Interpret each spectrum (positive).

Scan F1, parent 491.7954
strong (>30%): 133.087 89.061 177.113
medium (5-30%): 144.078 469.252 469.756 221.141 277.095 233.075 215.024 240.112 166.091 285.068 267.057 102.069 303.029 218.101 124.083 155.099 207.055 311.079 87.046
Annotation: Fragments with one fitting formula: 89.061 C4H9O2+, 87.046 C4H7O2+. Commonly read as 89.061 (polyethylene glycol unit), though other structures fit. Formula: undetermined. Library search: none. Eluted at 3.9 min.

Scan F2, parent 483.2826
strong (>30%): 133.088 [C6H13O3+] 89.061 [C4H9O2+] 177.114 [C8H17O4+]
medium (5-30%): 215.023 267.051 80.056 285.069 102.069 124.082 155.101 481.276 73.031 385.054 197.014 365.129 144.077 90.062 131.070 [C6H11O3+] 311.083 275.088 87.044 [C4H7O2+] 233.078
Annotation: Tentative composition C22H43O11+. Eluted at 3.9 min.

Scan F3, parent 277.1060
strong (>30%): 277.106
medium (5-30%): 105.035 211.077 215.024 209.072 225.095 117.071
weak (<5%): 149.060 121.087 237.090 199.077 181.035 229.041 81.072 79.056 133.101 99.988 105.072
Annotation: Tentative composition C13H18NaO5+. This scan alone may not settle the call. Eluted at 3.9 min.

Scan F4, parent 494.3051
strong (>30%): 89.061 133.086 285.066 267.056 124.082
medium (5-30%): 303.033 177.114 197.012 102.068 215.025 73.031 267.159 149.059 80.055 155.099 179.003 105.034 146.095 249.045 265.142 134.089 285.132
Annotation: Fragments with one fitting formula: 89.061 C4H9O2+, 73.031 C3H5O2+. Commonly read as 89.061 (polyethylene glycol unit), though other structures fit. Formula: undetermined. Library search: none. Eluted at 3.9 min.

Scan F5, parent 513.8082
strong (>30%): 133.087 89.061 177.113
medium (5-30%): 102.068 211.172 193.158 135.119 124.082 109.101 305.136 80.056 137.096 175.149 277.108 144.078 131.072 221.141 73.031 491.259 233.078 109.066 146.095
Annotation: Fragments with one fitting formula: 135.119 C10H15+, 89.061 C4H9O2+. Commonly read as 89.061 (polyethylene glycol unit), though other structures fit. Formula: undetermined. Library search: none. Eluted at 3.9 min.

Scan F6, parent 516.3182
strong (>30%): 133.087 [C6H13O3+] 89.061 [C4H9O2+] 177.113 [C8H17O4+]
medium (5-30%): 102.069 124.082 73.029 [C3H5O2+] 305.137 193.159 [C13H21O+] 80.055 211.169 [C13H23O2+] 135.116 [C10H15+] 146.094 155.101 109.101 [C8H13+] 87.045 [C4H7O2+] 175.148 [C13H19+] 513.277 137.096 [C9H13O+] 134.090 90.064 127.040 [C6H7O3+] 111.074
Annotation: Tentative composition C26H46NO9+. This scan alone may not settle the call. Eluted at 3.9 min.

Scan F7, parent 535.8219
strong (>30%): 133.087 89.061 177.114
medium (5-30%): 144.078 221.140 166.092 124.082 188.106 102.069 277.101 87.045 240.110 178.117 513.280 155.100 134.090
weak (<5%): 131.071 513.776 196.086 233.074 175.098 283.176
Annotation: Fragments with one fitting formula: 89.061 C4H9O2+, 87.045 C4H7O2+. Commonly read as 89.061 (polyethylene glycol unit), though other structures fit. Formula: undetermined. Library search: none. Eluted at 4.0 min.

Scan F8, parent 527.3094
strong (>30%): 133.087 [C6H13O3+] 89.061 [C4H9O2+] 177.113 [C8H17O4+]
medium (5-30%): 124.082 102.068 144.078 221.141 [C10H21O5+] 87.044 [C4H7O2+] 134.091 80.056 166.092 181.052 [C9H9O4+] 155.102 178.115 73.030 [C3H5O2+] 131.072 [C6H11O3+] 90.065 117.093 [C6H13O2+] 146.093
weak (<5%): 149.061 [C9H9O2+] 199.125 285.063 [C12H13O8+]
Annotation: Tentative composition C24H47O12+. This scan alone may not settle the call. Eluted at 4.0 min.
Ranked candidates for C24H46O12 [M+H]+: C#COCCOCCOCCOCCOCCOCCOCCOCCOCCOCCOCCO, p=0.07; C=C(C)C(=O)OCCOCCOCCOCCOCCOCCOCCOCCOCCOCCO, p=0.04; not listed, p=0.89

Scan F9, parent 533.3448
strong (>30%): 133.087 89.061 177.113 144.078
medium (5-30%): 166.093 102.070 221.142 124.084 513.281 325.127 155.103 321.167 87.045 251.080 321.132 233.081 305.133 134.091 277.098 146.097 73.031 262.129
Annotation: Fragments with one fitting formula: 89.061 C4H9O2+, 87.045 C4H7O2+. Commonly read as 89.061 (polyethylene glycol unit), though other structures fit. Formula: undetermined. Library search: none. Eluted at 4.0 min.

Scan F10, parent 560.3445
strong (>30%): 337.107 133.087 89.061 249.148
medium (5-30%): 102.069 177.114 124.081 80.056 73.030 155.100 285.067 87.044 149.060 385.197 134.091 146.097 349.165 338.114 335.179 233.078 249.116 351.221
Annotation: Fragments with one fitting formula: 89.061 C4H9O2+, 87.044 C4H7O2+, 73.030 C3H5O2+. Commonly read as 89.061 (polyethylene glycol unit), though other structures fit. Formula: undetermined. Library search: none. Eluted at 4.0 min.

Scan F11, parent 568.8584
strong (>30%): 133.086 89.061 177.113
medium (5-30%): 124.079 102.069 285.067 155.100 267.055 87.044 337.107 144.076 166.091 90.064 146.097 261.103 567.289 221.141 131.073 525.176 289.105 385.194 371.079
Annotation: Fragments with one fitting formula: 89.061 C4H9O2+, 87.044 C4H7O2+. Commonly read as 89.061 (polyethylene glycol unit), though other structures fit. Formula: undetermined. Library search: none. Eluted at 4.0 min.

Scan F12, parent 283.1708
strong (>30%): 107.050 [C7H7O+]
medium (5-30%): 215.024 105.035 [C7H5O+] 147.082 [C10H11O+] 197.011 133.066 [C9H9O+] 179.003 108.054
weak (<5%): 189.128 [C13H17O+ loss of C6H6O] 149.061 [C9H9O2+] 121.066 [C8H9O+] 160.994 209.073 105.071 265.139 163.026 137.060 199.066 216.031 95.050 121.101 109.104
Annotation: Tentative composition C19H23O2+. This scan alone may not settle the call. Eluted at 4.1 min.

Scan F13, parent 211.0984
strong (>30%): 105.035 [C7H5O+ benzoyl] 149.061 [C9H9O2+ loss of C2H6O2]
medium (5-30%): 95.051 [C6H7O+] 77.040 [C6H5+ phenyl] 106.039
weak (<5%): 150.064 91.056 95.085 105.069 93.071 133.103 79.057 81.071 99.046 107.088
Annotation: [M+H]+ of C11H14O4, probably 2-(2-Hydroxyethoxy)ethyl benzoate, O=C(OCCOCCO)c1ccccc1. Eluted at 4.1 min.
Ranked candidates for C11H14O4 [M+H]+: 2-(2-Hydroxyethoxy)ethyl benzoate, O=C(OCCOCCO)c1ccccc1, p=0.74; not listed, p=0.26

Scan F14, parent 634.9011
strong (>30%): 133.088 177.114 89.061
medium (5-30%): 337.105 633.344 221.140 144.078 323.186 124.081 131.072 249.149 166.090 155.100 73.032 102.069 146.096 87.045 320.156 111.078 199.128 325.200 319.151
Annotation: Fragments with one fitting formula: 89.061 C4H9O2+, 87.045 C4H7O2+. Commonly read as 89.061 (polyethylene glycol unit), though other structures fit. Formula: undetermined. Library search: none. Eluted at 4.1 min.

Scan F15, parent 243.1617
strong (>30%): 133.103 [C10H13+]
medium (5-30%): 131.088 [C10H11+] 139.112 [C9H15O+] 173.133 107.087 [C8H11+] 91.057 165.132 123.120 93.071 [C7H9+] 121.106 191.148 119.088 [C9H11+] 109.067 [C7H9O+] 147.119 [C11H15+ loss of C2H8O4] 117.070 [C9H9+] 105.070 [C8H9+] 135.119 [C10H15+] 158.109 163.115 163.076 [C10H11O2+ loss of C3H12O2] 217.074 105.037
Annotation: Tentative composition C13H23O4+. Eluted at 4.2 min.

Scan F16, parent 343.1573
strong (>30%): 163.077 [C10H11O2+] 105.035 [C7H5O+]
medium (5-30%): 164.080 106.038 123.083 [C8H11O+]
weak (<5%): 145.066 [C10H9O+] 149.061 [C9H9O2+] 107.088 [C8H11+] 127.113 [C8H15O+] 167.074 275.201 135.083 137.097 211.172 247.085 291.196 155.109 117.071 147.081 289.102 197.017 145.105
Annotation: [M+H]+ of C20H22O5; a weak lead is Di(propylene glycol) dibenzoate, CC(COCC(C)OC(=O)c1ccccc1)OC(=O)c1ccccc1 or something close to it. This scan alone may not settle the call. Eluted at 4.3 min.
Ranked candidates for C20H22O5 [M+H]+: Di(propylene glycol) dibenzoate, CC(COCC(C)OC(=O)c1ccccc1)OC(=O)c1ccccc1, p=0.36; 3-(3-benzoyloxypropoxy)propyl benzoate, O=C(OCCCOCCCOC(=O)c1ccccc1)c1ccccc1, p=0.08; 2-(2-benzoyloxypropoxy)propyl benzoate, CC(COC(=O)c1ccccc1)OCC(C)OC(=O)c1ccccc1, p=0.07; 3-(2-benzoyloxypropoxy)propyl benzoate, CC(COCCCOC(=O)c1ccccc1)OC(=O)c1ccccc1, p=0.03; not listed, p=0.46

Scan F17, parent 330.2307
strong (>30%): 149.061 [C9H9O2+]
medium (5-30%): 105.035 [C7H5O+] 209.119 125.061 [C7H9O2+] 150.064 191.108
weak (<5%): 127.113 163.112 181.124 295.192 106.038 135.116 210.123 277.186 97.067 155.108 121.102 131.084 95.087 215.023 107.087 259.172
Annotation: Ion C17H32NO5+, likely [M+NH4]+ of C17H28O5; structure open. This scan alone may not settle the call. Eluted at 4.3 min.

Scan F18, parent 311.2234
strong (>30%): 149.061 [C9H9O2+] 105.035 [C7H5O+]
medium (5-30%): 125.061 [C7H9O2+] 209.118 [C12H17O3+] 135.117 [C10H15+] 147.117 [C11H15+] 107.086 [C8H11+] 127.114 [C8H15O+] 95.088 293.175 150.986
weak (<5%): 125.099 [C8H13O+] 121.101 [C9H13+] 119.087 [C9H11+] 81.071 [C6H9+] 145.100 99.047 151.112 163.115 91.055 309.212 165.130
Annotation: Tentative composition C18H31O4+. Eluted at 4.4 min.

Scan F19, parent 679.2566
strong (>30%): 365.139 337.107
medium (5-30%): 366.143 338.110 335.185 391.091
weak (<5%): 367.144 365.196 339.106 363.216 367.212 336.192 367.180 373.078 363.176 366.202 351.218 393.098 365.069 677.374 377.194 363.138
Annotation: Candidate ion formulas, none certain: C33H43O15+, score 0.27. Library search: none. Eluted at 4.4 min.

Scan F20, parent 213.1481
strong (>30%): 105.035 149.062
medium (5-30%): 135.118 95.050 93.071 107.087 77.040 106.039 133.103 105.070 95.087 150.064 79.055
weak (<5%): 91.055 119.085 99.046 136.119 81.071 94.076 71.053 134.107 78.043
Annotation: Fragments with one fitting formula: 107.087 C8H11+, 93.071 C7H9+, 79.055 C6H7+. Formula: undetermined. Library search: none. Eluted at 4.4 min.

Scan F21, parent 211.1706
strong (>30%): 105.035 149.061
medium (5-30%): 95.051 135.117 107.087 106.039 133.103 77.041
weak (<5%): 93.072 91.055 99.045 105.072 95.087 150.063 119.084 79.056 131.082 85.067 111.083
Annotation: Composition C13H23O2+; not identified further. Some main peaks are unassigned, so the spectrum may be mixed. Eluted at 4.4 min.

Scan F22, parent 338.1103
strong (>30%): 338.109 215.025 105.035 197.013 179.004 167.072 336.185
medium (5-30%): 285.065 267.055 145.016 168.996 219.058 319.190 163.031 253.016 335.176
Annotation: Tentative composition C18H18NaO5+. What was isolated is the M+1 isotope of that ion. Eluted at 4.5 min.

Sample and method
Organism: Homo sapiens
Instrument: maXis
Study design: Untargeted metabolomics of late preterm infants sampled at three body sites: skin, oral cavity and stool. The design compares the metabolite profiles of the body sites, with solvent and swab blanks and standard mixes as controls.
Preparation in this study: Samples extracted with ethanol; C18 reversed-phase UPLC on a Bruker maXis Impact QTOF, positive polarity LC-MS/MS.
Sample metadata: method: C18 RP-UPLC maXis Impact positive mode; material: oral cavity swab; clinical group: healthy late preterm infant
